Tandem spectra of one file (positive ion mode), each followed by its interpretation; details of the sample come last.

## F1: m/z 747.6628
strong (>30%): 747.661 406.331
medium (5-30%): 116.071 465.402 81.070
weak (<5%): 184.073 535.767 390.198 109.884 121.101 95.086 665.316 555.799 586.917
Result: Fragments with one fitting formula: 121.101 C9H13+, 116.071 C5H10NO2+, 95.086 C7H11+, 81.070 C6H9+. Formula: undetermined. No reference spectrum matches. RT = 9.1 min

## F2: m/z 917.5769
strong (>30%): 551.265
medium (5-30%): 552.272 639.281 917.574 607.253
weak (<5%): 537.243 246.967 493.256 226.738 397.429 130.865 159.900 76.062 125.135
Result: Ion formula probably C56H77N4O7+. RT = 12.9 min.
Fragment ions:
m/z 551.265 C33H35N4O4+
m/z 607.253 C35H35N4O6+
m/z 639.281 C36H39N4O7+
m/z 917.574 C56H77N4O7+ (precursor)
Ranked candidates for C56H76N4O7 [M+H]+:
C=Cc1c(C)c2cc3nc(c4c5nc(cc6[nH]c(cc1[nH]2)c(C)c6CC)C(C)=C5C(=O)OC4(OC)C(=O)OC)C(CCC(=O)OCC=C(C)CCCC(C)CCCC(C)CCCC(C)C)C3C: 17%
C=Cc1c2[nH]c(c1C)C=C1N=C(C(=C(O)C(=O)OC)C3=NC(=CC4=NC(=C2)C(C)=C4CC)C(C)=C3C(=O)OC)C(CCC(=O)OCC=C(C)CCCC(C)CCCC(C)CCCC(C)C)C1C: 6%
other: 77%

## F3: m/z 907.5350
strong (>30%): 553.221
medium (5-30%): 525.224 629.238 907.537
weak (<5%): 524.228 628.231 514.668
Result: Ion formula probably C55H72N4NaO6+. RT = 10.7 min.
Ranked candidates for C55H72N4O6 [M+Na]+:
Pheophytin-b, C=Cc1c(C)c2cc3nc(c4c5[nH]c(cc6nc(cc1[nH]2)C(C=O)=C6CC)c(C)c5C(=O)C4C(=O)OC)C(CCC(=O)OCC=C(C)CCCC(C)CCCC(C)CCCC(C)C)C3C: 30%
other: 70%

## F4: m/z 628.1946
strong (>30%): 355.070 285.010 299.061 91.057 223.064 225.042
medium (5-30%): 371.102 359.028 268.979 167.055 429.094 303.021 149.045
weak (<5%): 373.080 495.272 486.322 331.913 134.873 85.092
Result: Likely siloxane background ion. RT = 8.7 min

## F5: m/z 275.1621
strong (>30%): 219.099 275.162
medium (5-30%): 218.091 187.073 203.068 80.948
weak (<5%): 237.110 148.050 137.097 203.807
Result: Mass differences fit C4H8 to 219.099. Formula: undetermined. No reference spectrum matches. RT = 5.2 min

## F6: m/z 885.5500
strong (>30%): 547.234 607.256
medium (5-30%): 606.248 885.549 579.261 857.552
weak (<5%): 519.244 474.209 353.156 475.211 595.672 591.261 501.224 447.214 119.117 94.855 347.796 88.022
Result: [M+H]+ of C55H72N4O6; a weak lead is Pheophytin-b, C=Cc1c(C)c2cc3nc(c4c5[nH]c(cc6nc(cc1[nH]2)C(C=O)=C6CC)c(C)c5C(=O)C4C(=O)OC)C(CCC(=O)OCC=C(C)CCCC(C)CCCC(C)CCCC(C)C)C3C or something close to it. Likely class: Tetrapyrroles and derivatives. RT = 10.7 min.
Fragment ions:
m/z 547.234 C33H31N4O4+
m/z 579.261 C34H35N4O5+
m/z 606.248 C35H34N4O6+•
m/z 607.256 C35H35N4O6+
m/z 885.549 C55H73N4O6+ (precursor)
Ranked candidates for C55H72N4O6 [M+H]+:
Pheophytin-b, C=Cc1c(C)c2cc3nc(c4c5[nH]c(cc6nc(cc1[nH]2)C(C=O)=C6CC)c(C)c5C(=O)C4C(=O)OC)C(CCC(=O)OCC=C(C)CCCC(C)CCCC(C)CCCC(C)C)C3C: 65%
other: 35%

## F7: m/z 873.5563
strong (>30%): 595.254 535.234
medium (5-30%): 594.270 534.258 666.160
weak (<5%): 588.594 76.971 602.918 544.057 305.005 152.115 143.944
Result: Ion formula probably C54H73N4O6+. Likely class: Tetrapyrroles and derivatives. RT = 10.9 min.
Fragment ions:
m/z 534.258 C30H36N3O6+
m/z 535.234 C32H31N4O4+
m/z 594.270 C36H38N2O6+•
m/z 595.254 C34H35N4O6+
Ranked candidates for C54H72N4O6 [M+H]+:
CCC1=C(C)c2cc3[nH]c(cc4nc(c5c6[nH]c(cc1n2)c(C)c6C(=O)C5C(=O)OC)C(CCC(=O)OCC=C(C)CCCC(C)CCCC(C)CCCC(C)C)C4C)c(C)c3C=O: 12%
other: 88%

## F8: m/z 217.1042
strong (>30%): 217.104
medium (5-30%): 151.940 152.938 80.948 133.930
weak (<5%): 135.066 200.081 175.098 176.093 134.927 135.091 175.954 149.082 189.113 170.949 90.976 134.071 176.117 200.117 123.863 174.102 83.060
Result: Likely inorganic or metal-containing ion. A better scan would help confirm this. RT = 13.7 min

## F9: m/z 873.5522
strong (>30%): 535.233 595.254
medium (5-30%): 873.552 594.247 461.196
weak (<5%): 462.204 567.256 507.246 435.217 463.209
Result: Ion C54H73N4O6+, likely [M+H]+ of C54H72N4O6; structure open. Likely class: Tetrapyrroles and derivatives. RT = 10.3 min.
Fragment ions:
m/z 535.233 C32H31N4O4+
m/z 594.247 C34H34N4O6+•
m/z 595.254 C34H35N4O6+
m/z 873.552 C54H73N4O6+ (precursor)
Ranked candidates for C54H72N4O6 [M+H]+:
CCC1=C(C)c2cc3[nH]c(cc4nc(c5c6[nH]c(cc1n2)c(C)c6C(=O)C5C(=O)OC)C(CCC(=O)OCC=C(C)CCCC(C)CCCC(C)CCCC(C)C)C4C)c(C)c3C=O: 30%
C=CC1=C(C)C2=NC1=CC1=NC(=CC3=C(C)C4=C(O)C(O)(C(=O)OC)C(=C5NC(=C2)CC5CCC(=O)OCC=C(C)CCCC(C)CCCC(C)CCCC(C)C)C4=N3)C(CC)=C1C: 5%
other: 65%

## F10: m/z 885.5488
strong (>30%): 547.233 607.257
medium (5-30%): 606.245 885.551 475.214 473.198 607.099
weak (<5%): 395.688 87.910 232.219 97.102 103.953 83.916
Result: [M+H]+ of C55H72N4O6; a weak lead is Pheophytin-b, C=Cc1c(C)c2cc3nc(c4c5[nH]c(cc6nc(cc1[nH]2)C(C=O)=C6CC)c(C)c5C(=O)C4C(=O)OC)C(CCC(=O)OCC=C(C)CCCC(C)CCCC(C)CCCC(C)C)C3C or something close to it. Likely class: Tetrapyrroles and derivatives. RT = 11.3 min.
Fragment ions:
m/z 547.233 C33H31N4O4+
m/z 606.245 C35H34N4O6+•
m/z 607.257 C35H35N4O6+
m/z 885.551 C55H73N4O6+ (precursor)
Ranked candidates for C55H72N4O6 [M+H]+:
Pheophytin-b, C=Cc1c(C)c2cc3nc(c4c5[nH]c(cc6nc(cc1[nH]2)C(C=O)=C6CC)c(C)c5C(=O)C4C(=O)OC)C(CCC(=O)OCC=C(C)CCCC(C)CCCC(C)CCCC(C)C)C3C: 64%
other: 36%

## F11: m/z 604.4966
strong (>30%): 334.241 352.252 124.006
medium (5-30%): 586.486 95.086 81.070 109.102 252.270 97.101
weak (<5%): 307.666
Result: Ion C34H70NO5S+, likely [M+H]+ of C34H69NO5S; structure open. RT = 7.6 min.
Fragment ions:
m/z 81.070 C6H9+
m/z 95.086 C7H11+
m/z 97.101 C7H13+
m/z 109.102 C8H13+
m/z 124.006 C2H6NO3S+
m/z 334.241 C17H36NO3S+
m/z 352.252 C17H38NO4S+
m/z 586.486 C34H68NO4S+ (H2O lost)
Ranked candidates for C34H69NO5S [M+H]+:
2-(heptadecanoylamino)-3-hydroxyheptadecane-1-sulfonic acid, CCCCCCCCCCCCCCCCC(=O)NC(CS(=O)(=O)O)C(O)CCCCCCCCCCCCCC: 16%
other: 84%

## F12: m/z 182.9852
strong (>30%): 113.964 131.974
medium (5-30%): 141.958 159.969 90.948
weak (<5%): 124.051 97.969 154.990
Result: Likely inorganic or metal-containing ion. RT = 4.7 min

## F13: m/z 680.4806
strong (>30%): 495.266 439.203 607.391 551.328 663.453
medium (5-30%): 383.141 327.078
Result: Likely Tris(2,4-di-tert-butylphenyl)phosphate, CC(C)(C)c1ccc(OP(=O)(Oc2ccc(C(C)(C)C)cc2C(C)(C)C)Oc2ccc(C(C)(C)C)cc2C(C)(C)C)c(C(C)(C)C)c1 (C42H63O4P, [M+NH4]+). RT = 11.9 min.
Fragment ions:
m/z 327.078 C18H16O4P+
m/z 383.141 C22H24O4P+
m/z 439.203 C26H32O4P+
m/z 495.266 C30H40O4P+ (C12H27N lost)
m/z 551.328 C34H48O4P+ (C8H19N lost)
m/z 607.391 C38H56O4P+ (C4H11N lost)
m/z 663.453 C42H64O4P+ (NH3 lost)
Ranked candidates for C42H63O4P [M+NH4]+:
Tris(2,4-di-tert-butylphenyl)phosphate, CC(C)(C)c1ccc(OP(=O)(Oc2ccc(C(C)(C)C)cc2C(C)(C)C)Oc2ccc(C(C)(C)C)cc2C(C)(C)C)c(C(C)(C)C)c1: 84%
other: 16%

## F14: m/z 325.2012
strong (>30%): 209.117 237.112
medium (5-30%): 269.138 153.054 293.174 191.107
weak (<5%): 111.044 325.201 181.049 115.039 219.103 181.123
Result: Ion formula probably C18H29O5+. RT = 4.8 min.
Fragment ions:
m/z 111.044 C6H7O2+
m/z 153.054 C8H9O3+ (C10H20O2 lost)
m/z 181.049 C9H9O4+ (C9H20O lost)
m/z 191.107 C12H15O2+ (C6H14O3 lost)
m/z 209.117 C12H17O3+ (C6H12O2 lost)
m/z 237.112 C13H17O4+ (C5H12O lost)
m/z 269.138 C14H21O5+ (C4H8 lost)
m/z 293.174 C17H25O4+ (CH4O lost)
m/z 325.201 C18H29O5+ (precursor)

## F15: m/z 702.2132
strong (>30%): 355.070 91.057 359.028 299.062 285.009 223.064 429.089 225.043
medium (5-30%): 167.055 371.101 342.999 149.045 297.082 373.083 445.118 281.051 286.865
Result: Likely siloxane background ion. RT = 9.6 min

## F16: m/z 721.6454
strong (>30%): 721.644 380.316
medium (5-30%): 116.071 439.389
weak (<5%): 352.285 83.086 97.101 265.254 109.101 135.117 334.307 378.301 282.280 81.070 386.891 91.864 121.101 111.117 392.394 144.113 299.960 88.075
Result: Fragments with one fitting formula: 116.071 C5H10NO2+, 97.101 C7H13+, 83.086 C6H11+. Formula candidates: C44H85N2O5+ 0.19. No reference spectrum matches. RT = 8.9 min

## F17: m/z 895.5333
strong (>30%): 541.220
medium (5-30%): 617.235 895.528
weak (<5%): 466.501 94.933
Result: Ion C54H72N4NaO6+, likely [M+Na]+ of C54H72N4O6; structure open. Likely class: Tetrapyrroles and derivatives. This ion alone may not settle the call. RT = 10.9 min

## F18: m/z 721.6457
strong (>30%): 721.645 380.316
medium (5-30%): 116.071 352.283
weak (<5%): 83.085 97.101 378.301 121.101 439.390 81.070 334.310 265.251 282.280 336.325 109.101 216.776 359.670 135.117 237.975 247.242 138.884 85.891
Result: Fragments with one fitting formula: 116.071 C5H10NO2+, 97.101 C7H13+, 83.085 C6H11+. Formula candidates: C44H85N2O5+ 0.15. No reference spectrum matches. RT = 9.2 min

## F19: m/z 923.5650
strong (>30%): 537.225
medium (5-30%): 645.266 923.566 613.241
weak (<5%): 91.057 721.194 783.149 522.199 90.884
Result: Ion C56H76N4NaO6+, likely [M+Na]+ of C56H76N4O6; structure open. Likely class: Tetrapyrroles and derivatives. This ion alone may not settle the call. RT = 11.4 min.
Fragment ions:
m/z 613.241 C35H34N4NaO5+
m/z 645.266 C36H38N4NaO6+
m/z 923.566 C56H76N4NaO6+ (precursor)

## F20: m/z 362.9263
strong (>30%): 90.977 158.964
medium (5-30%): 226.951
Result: Likely salt cluster ion: C5H5O10Na6+. RT = 13.7 min

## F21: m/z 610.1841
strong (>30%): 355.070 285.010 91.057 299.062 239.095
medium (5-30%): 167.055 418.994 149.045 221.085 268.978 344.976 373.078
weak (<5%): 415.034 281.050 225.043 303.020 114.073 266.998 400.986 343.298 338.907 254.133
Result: Likely siloxane background ion. RT = 11.5 min

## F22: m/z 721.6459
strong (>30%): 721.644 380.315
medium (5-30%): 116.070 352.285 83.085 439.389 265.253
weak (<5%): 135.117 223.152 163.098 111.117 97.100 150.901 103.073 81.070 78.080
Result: Fragments with one fitting formula: 135.117 C10H15+, 116.070 C5H10NO2+, 111.117 C8H15+, 83.085 C6H11+. Formula candidates: C44H85N2O5+ 0.33. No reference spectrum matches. RT = 8.0 min

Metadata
Acquired on: Q Exactive
Study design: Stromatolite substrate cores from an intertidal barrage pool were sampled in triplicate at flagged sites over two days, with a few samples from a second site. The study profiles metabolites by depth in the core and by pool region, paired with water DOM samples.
Run type: blank
Method: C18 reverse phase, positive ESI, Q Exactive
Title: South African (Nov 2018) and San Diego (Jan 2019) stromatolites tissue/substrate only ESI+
